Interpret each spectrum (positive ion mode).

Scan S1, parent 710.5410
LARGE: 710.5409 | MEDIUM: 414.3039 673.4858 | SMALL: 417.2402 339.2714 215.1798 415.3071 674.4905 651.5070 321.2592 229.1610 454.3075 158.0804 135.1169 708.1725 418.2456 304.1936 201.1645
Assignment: Low-mass fragments fit 158.0804 C7H12NO3+, 135.1169 C10H15+. No confident formula. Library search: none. Retention time: 10.2 min.

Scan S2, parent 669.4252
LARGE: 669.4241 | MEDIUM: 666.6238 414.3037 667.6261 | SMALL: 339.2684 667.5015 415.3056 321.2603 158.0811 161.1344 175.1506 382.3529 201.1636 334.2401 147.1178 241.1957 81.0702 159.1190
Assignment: Low-mass fragments fit 158.0811 C7H12NO3+, 81.0702 C6H9+. No confident formula. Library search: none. Retention time: 10.3 min.

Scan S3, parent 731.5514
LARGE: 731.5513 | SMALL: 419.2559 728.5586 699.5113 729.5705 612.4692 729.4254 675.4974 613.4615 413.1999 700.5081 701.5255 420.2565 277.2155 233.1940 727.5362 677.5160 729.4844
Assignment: Mass differences fit CH5N to 700.5081, 3 H2O to 677.5160. No confident formula. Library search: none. Retention time: 10.4 min.

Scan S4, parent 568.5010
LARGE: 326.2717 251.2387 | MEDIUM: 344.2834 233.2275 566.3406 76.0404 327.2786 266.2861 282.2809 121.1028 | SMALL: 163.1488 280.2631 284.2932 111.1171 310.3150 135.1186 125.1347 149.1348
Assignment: No confident formula. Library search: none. Retention time: 10.4 min.

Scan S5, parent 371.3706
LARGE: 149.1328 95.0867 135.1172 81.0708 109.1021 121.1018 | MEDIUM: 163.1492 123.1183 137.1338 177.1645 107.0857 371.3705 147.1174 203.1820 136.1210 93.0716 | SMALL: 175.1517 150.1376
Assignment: Low-mass fragments fit 107.0857 C8H11+. No confident formula. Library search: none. Retention time: 10.5 min.

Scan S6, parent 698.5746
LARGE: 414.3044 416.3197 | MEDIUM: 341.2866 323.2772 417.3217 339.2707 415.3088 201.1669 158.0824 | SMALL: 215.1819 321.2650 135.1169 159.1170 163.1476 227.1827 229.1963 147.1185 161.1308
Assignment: Low-mass fragments fit 163.1476 C12H19+, 135.1169 C10H15+. No confident formula. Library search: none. Retention time: 10.5 min.

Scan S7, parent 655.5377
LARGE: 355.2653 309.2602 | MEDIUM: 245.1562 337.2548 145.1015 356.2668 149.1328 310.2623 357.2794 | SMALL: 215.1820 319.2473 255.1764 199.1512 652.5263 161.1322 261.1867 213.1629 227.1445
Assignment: Low-mass fragments fit 161.1322 C12H17+. No confident formula. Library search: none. Retention time: 10.5 min.

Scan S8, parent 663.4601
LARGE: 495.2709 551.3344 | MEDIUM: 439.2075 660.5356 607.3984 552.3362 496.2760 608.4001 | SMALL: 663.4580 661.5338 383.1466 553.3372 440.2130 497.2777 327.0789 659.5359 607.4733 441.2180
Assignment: Candidate ion formulas, none certain: C35H68O9P+, score 0.27. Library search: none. Retention time: 10.9 min.

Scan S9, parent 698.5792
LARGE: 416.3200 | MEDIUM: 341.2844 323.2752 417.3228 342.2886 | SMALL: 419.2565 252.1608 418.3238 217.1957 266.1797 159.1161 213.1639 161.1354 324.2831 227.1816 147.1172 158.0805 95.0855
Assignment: Low-mass fragments fit 159.1161 C12H15+, 158.0805 C7H12NO3+, 95.0855 C7H11+. No confident formula. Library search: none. Retention time: 11.0 min.

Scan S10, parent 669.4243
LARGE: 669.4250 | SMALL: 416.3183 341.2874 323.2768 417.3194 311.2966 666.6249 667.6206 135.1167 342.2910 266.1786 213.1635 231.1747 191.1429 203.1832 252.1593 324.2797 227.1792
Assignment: Low-mass fragments fit 135.1167 C10H15+. No confident formula. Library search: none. Retention time: 11.0 min.

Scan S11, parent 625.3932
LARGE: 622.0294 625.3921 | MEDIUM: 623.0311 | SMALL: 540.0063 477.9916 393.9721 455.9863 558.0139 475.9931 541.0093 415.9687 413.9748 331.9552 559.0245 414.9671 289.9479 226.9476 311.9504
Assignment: Tentative composition C32H58NaO10+. This ion alone may not settle the call. Much of the strong signal is not assigned to this ion. Retention time: 12.1 min.

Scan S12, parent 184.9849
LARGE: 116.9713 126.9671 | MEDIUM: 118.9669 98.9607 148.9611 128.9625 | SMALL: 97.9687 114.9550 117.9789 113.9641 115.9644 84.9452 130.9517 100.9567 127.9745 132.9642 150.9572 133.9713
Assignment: Reads as inorganic or metal-containing ion. Retention time: 12.2 min.

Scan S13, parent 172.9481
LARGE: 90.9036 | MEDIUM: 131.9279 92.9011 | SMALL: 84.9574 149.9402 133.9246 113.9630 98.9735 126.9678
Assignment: Reads as inorganic or metal-containing ion. Retention time: 12.3 min.

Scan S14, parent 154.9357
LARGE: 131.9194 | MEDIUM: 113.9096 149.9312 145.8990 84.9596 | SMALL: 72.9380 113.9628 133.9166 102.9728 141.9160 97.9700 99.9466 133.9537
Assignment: Reads as inorganic or metal-containing ion. Retention time: 12.3 min.

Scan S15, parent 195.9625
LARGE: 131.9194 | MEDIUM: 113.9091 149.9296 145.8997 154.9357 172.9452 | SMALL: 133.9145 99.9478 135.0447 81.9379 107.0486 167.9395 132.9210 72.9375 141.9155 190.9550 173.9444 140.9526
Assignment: Reads as inorganic or metal-containing ion. Retention time: 12.3 min.

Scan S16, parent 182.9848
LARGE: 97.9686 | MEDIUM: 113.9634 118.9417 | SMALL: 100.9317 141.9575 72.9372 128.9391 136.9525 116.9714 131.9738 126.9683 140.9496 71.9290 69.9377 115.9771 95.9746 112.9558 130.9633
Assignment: Reads as inorganic or metal-containing ion. Retention time: 12.3 min.

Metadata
Organism or sample type: Homo sapiens
Acquired on: maXis
Preparation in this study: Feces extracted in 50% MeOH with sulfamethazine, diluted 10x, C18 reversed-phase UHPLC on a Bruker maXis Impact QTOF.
Sample metadata: clinical group: HIV infection with opioid and methamphetamine addiction; extract: 50% methanol; treatment: with buffer; method: C18 RP-UHPLC, Bruker maXis Impact; material: feces
Data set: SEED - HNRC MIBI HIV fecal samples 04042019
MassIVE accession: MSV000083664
